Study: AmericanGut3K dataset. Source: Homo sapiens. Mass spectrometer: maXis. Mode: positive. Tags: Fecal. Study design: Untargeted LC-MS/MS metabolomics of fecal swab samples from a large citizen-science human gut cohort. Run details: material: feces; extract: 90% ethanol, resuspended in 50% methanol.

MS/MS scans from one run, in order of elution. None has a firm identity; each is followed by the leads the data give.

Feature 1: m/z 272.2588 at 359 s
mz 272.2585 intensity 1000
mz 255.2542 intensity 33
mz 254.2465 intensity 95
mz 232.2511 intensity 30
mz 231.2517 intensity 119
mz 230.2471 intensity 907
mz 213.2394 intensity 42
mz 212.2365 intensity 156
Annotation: [M+H]+ of C16H33NO2; a weak lead is N-dodecyl-N-(2-hydroxyethyl)acetamide, CCCCCCCCCCCCN(CCO)C(C)=O or something close to it. Class: Carboxylic acids and derivatives.
Peak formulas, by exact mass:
272.2585 C16H34NO2+ (precursor)
254.2465 C16H32NO+ loss of H2O
230.2471 C14H32NO+ loss of C2H2O
212.2365 C14H30N+ loss of C2H4O2
Chance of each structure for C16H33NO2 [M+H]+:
N-dodecyl-N-(2-hydroxyethyl)acetamide, CCCCCCCCCCCCN(CCO)C(C)=O, p=0.69
something else, p=0.31

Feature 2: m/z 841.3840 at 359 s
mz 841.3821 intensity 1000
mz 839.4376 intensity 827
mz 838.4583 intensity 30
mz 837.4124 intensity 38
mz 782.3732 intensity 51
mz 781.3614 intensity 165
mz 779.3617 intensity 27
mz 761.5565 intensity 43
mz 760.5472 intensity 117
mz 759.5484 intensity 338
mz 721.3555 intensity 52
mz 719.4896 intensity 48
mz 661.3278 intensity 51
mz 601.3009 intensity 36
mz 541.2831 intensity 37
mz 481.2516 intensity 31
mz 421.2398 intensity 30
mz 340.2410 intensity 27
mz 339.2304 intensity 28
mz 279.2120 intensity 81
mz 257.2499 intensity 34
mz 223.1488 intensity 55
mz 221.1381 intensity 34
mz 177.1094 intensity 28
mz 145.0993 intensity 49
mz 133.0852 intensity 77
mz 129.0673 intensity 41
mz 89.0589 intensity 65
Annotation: Best ion formula, uncertain: C41H54N8NaO10+. A better scan would help confirm this.

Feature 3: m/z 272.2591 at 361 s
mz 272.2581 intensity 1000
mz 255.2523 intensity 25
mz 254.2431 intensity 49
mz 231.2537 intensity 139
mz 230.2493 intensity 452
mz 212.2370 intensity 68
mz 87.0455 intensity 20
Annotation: The ion is C16H34NO2+. A better scan would help confirm this.

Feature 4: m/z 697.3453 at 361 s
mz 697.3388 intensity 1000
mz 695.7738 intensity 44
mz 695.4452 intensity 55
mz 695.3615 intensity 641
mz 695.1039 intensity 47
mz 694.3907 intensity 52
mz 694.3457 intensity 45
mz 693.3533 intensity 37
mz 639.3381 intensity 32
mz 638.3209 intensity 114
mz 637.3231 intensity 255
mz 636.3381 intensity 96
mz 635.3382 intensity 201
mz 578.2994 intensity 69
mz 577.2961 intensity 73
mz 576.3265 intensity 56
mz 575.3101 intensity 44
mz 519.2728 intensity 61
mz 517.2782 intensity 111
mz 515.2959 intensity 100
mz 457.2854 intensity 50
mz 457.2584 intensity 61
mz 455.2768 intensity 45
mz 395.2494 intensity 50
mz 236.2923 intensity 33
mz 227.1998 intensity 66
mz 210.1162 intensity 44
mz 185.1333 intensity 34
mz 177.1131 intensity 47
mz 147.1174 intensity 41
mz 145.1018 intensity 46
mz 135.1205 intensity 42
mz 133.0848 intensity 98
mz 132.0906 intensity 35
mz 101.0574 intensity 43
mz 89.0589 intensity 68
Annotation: Best ion formula, uncertain: C33H54NaO14+. A better scan would help confirm this.
Peak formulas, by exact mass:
697.3388 C33H54NaO14+ (precursor)
639.3381 C33H51O12+ loss of H3NaO2
637.3231 C33H49O12+ loss of H5NaO2
635.3382 C32H52NaO11+ loss of CH2O3
517.2782 C27H42NaO8+
455.2768 C26H40NaO5+
227.1998 C14H27O2+
185.1333 C14H17+
147.1174 C11H15+
145.1018 C11H13+
89.0589 C4H9O2+

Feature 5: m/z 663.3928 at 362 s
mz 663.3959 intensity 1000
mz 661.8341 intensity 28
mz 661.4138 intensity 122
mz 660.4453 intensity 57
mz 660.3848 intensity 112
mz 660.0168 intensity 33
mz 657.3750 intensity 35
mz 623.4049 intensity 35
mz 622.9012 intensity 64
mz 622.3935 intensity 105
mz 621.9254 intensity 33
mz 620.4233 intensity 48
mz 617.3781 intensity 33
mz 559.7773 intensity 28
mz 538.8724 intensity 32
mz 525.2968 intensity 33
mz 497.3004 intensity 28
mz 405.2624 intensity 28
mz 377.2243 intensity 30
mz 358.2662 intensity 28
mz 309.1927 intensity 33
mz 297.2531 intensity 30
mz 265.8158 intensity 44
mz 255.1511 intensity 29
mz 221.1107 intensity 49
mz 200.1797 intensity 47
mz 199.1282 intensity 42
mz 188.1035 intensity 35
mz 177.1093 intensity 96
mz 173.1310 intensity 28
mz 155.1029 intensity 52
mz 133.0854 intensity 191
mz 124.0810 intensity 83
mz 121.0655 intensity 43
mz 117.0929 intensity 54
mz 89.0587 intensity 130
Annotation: Best ion formula, uncertain: C33H59O13+.

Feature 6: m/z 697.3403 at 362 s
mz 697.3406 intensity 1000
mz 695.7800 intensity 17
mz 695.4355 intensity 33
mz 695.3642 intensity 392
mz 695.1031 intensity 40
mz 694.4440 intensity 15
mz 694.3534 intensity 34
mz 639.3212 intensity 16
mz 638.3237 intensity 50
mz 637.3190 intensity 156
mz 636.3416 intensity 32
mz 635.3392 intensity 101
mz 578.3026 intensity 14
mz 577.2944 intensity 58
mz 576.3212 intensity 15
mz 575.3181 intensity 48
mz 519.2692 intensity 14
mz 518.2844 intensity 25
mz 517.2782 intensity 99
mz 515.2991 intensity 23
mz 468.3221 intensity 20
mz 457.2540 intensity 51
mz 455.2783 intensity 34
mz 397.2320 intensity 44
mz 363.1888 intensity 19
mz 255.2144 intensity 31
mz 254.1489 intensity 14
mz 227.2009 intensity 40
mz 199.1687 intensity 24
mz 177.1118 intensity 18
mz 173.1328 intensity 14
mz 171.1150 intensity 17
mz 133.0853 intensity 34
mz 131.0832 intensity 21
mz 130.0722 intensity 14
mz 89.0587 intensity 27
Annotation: Best ion formula, uncertain: C33H54NaO14+. A better scan would help confirm this.
Peak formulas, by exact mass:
697.3406 C33H54NaO14+ (precursor)
637.3190 C31H50NaO12+ loss of C2H4O2
635.3392 C32H52NaO11+ loss of CH2O3
577.2944 C29H46NaO10+
517.2782 C27H42NaO8+
457.2540 C25H38NaO6+
455.2783 C26H40NaO5+
397.2320 C23H34NaO4+
227.2009 C14H27O2+
199.1687 C12H23O2+
89.0587 C4H9O2+

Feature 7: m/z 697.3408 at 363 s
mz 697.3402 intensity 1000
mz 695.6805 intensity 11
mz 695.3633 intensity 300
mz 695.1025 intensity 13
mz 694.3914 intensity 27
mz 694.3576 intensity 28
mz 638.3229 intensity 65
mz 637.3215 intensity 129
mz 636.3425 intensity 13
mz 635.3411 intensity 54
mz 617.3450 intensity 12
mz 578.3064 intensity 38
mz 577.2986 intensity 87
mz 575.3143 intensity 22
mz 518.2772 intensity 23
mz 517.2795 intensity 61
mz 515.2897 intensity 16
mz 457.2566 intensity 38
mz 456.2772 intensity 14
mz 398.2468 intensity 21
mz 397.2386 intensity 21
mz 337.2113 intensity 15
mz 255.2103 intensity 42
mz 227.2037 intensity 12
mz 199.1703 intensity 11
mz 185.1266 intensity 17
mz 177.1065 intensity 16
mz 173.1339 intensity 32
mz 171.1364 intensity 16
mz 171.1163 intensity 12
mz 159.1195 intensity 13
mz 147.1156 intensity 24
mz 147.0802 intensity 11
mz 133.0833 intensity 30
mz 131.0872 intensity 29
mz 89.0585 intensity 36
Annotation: Best ion formula, uncertain: C33H54NaO14+. A better scan would help confirm this.
Peak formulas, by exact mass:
697.3402 C33H54NaO14+ (precursor)
638.3229 C31H51NaO12+•
635.3411 C32H52NaO11+ loss of CH2O3
575.3143 C30H48NaO9+
517.2795 C27H42NaO8+
457.2566 C25H38NaO6+
337.2113 C21H30NaO2+
255.2103 C19H27+
147.1156 C11H15+
89.0585 C4H9O2+

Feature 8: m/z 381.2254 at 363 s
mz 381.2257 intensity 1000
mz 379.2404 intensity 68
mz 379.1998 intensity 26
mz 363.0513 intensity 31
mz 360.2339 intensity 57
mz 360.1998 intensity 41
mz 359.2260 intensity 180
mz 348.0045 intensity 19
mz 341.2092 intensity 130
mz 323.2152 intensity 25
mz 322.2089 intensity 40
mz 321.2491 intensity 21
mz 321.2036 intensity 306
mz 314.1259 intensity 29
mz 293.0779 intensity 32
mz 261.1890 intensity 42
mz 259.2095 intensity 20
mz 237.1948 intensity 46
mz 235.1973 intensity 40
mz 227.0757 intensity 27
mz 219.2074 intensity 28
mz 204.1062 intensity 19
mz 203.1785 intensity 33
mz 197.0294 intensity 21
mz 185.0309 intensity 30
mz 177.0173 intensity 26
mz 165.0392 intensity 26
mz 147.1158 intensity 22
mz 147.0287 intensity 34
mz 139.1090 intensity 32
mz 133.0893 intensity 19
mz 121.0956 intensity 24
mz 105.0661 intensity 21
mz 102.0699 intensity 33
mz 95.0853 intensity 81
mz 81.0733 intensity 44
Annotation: Best ion formula, uncertain: C19H34NaO6+. A better scan would help confirm this.

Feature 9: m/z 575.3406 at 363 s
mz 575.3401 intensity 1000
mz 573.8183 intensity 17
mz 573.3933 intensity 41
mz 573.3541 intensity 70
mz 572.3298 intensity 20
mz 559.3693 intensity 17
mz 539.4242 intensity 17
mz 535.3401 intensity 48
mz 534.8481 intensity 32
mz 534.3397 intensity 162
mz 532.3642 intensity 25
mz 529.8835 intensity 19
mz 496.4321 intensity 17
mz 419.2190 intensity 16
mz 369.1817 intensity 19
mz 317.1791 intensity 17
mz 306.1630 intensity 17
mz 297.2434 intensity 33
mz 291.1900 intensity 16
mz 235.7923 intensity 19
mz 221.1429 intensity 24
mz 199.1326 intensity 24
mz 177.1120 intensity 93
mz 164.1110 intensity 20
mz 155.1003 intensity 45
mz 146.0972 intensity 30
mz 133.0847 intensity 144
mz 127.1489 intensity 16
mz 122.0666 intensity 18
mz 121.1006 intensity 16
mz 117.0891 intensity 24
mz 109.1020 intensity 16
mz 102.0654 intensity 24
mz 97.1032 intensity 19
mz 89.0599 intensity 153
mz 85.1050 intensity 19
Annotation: Best ion formula, uncertain: C29H51O11+. A better scan would help confirm this.

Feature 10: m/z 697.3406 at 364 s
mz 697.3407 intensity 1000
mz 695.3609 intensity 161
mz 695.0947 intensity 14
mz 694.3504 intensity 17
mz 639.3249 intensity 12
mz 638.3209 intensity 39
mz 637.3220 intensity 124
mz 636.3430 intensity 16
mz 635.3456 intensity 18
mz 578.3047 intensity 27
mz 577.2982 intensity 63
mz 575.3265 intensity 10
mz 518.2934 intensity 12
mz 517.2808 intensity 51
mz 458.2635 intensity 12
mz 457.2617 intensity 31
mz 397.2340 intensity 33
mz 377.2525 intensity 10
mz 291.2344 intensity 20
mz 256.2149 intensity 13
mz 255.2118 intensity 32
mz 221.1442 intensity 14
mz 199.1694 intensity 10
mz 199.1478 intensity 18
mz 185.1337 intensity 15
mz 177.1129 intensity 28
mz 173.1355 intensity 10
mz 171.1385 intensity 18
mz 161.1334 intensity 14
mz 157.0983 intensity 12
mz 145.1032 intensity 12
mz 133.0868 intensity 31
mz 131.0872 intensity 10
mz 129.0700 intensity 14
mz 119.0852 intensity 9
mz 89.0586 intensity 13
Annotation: Best ion formula, uncertain: C33H54NaO14+. A better scan would help confirm this.
Peak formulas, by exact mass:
697.3407 C33H54NaO14+ (precursor)
575.3265 C25H51O14+
457.2617 C20H41O11+
397.2340 C23H34NaO4+
377.2525 C19H37O7+
255.2118 C19H27+
199.1694 C12H23O2+
199.1478 C15H19+
171.1385 C10H19O2+
129.0700 C10H9+
119.0852 C9H11+
89.0586 C4H9O2+

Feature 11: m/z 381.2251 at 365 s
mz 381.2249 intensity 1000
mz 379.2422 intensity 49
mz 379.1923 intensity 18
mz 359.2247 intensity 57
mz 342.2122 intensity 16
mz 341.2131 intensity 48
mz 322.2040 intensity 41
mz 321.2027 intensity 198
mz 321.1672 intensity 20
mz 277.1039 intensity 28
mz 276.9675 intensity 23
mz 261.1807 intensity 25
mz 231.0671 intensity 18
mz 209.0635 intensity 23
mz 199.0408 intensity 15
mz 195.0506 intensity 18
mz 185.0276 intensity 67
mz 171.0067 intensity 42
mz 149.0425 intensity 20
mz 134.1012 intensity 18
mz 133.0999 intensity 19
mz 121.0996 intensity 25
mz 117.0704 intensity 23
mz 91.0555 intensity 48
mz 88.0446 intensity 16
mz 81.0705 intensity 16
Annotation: Best ion formula, uncertain: C19H34NaO6+. A better scan would help confirm this.

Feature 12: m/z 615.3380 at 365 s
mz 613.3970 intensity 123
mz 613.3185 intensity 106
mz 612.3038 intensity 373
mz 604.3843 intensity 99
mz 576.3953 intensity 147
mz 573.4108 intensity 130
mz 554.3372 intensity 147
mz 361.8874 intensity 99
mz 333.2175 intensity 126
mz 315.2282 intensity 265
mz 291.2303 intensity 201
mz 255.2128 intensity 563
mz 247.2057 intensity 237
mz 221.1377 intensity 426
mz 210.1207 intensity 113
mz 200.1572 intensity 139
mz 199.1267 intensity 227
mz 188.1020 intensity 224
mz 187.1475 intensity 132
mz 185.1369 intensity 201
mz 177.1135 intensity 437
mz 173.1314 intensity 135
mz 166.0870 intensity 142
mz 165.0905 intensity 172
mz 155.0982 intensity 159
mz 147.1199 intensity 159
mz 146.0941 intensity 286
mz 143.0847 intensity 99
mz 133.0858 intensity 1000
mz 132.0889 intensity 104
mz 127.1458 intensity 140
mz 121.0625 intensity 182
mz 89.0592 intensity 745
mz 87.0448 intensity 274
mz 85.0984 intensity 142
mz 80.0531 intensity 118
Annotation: Best ion formula, uncertain: C31H51O12+.

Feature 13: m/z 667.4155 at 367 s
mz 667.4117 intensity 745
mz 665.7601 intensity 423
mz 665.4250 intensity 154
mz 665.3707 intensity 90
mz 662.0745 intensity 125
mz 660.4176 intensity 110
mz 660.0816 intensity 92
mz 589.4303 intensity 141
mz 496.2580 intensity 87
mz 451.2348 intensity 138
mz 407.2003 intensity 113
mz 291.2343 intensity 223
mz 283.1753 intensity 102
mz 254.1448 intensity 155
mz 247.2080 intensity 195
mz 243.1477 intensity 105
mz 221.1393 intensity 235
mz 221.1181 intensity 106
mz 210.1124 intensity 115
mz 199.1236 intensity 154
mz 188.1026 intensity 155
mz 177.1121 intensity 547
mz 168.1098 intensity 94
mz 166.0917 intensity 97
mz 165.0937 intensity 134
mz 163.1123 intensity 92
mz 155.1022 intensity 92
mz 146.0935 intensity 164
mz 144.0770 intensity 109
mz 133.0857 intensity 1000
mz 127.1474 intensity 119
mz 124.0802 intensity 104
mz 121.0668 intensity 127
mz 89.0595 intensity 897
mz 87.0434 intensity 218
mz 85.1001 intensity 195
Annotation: Fragments with one fitting formula: 163.1123 C11H15O+, 127.1474 C9H19+, 89.0595 C4H9O2+, 87.0434 C4H7O2+, 85.1001 C6H13+. Often a marker: 89.0595 (polyethylene glycol unit); isomers are possible.

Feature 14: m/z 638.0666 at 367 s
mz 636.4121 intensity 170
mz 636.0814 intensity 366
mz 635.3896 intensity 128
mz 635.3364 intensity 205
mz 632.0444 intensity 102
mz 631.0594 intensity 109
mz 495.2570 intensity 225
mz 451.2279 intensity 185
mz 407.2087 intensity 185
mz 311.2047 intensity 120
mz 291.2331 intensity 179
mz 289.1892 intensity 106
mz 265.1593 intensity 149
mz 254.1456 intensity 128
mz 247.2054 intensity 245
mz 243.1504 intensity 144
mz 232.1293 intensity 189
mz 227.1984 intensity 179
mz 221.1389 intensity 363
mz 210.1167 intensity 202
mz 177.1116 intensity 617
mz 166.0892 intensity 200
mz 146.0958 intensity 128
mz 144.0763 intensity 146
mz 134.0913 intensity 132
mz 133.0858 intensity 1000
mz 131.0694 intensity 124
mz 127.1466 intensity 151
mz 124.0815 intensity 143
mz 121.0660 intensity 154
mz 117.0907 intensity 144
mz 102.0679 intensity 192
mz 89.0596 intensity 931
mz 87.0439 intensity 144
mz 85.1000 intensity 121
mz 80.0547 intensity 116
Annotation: Fragments with one fitting formula: 146.0958 C10H12N+, 89.0596 C4H9O2+, 87.0439 C4H7O2+, 85.1000 C6H13+. Often a marker: 89.0596 (polyethylene glycol unit); isomers are possible.

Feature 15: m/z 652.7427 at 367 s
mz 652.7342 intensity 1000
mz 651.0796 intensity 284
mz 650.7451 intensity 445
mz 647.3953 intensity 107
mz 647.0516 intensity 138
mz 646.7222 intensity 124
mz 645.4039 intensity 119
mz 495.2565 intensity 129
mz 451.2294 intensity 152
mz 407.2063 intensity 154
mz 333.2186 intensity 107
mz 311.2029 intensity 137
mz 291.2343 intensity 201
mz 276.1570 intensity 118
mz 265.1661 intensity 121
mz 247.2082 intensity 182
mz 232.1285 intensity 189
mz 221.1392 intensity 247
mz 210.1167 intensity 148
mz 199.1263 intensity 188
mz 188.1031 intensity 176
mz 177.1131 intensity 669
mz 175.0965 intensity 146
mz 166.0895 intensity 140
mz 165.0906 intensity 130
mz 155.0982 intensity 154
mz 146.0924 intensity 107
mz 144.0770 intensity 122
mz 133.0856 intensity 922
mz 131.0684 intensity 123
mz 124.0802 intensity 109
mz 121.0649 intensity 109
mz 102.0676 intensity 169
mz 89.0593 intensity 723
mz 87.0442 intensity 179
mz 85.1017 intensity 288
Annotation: Fragments with one fitting formula: 121.0649 C8H9O+, 89.0593 C4H9O2+, 87.0442 C4H7O2+, 85.1017 C6H13+. Often a marker: 89.0593 (polyethylene glycol unit); isomers are possible.

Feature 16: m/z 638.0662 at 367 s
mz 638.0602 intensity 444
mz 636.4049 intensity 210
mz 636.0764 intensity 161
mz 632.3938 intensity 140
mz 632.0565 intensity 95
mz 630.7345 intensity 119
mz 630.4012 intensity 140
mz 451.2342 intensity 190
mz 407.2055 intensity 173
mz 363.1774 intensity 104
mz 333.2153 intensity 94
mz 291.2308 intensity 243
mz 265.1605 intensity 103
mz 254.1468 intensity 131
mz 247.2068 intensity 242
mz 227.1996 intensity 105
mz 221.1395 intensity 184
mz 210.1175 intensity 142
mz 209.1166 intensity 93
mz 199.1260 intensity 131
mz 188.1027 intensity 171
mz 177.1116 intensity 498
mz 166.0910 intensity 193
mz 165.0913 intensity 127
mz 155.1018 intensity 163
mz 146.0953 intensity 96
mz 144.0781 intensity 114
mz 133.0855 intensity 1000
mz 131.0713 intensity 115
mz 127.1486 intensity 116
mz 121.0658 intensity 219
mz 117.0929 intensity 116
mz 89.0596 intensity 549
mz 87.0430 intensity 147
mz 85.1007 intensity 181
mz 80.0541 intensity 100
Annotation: Fragments with one fitting formula: 127.1486 C9H19+, 89.0596 C4H9O2+, 87.0430 C4H7O2+, 85.1007 C6H13+. Often a marker: 89.0596 (polyethylene glycol unit); isomers are possible.
